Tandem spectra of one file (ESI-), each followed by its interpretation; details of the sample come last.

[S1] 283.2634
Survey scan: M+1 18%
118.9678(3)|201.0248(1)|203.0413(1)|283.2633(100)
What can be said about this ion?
Ion formula C18H35O2-; adduct and structure open. Elutes at 687 s. CE 30.

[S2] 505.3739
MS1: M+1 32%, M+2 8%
148.9141(3)|176.9861(7)|219.0867(4)|296.1687(4)|321.9796(4)|331.2648(15)|445.3528(100) [C25H49O6- loss of C2H4O2]
What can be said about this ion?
Tentative composition C27H53O8-. A better scan would help confirm this. Elutes at 687 s. CE 30.

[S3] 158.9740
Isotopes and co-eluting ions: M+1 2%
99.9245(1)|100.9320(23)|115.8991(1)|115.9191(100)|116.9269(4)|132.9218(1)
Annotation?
Likely inorganic or metal-containing ion. Elutes at 687 s. CE 30.

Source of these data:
MS platform: Thermo Q Exactive Plus Orbitrap
Run type: pooled QC
Method: CSH, negative mode
This injection: material: Jejunum
Title: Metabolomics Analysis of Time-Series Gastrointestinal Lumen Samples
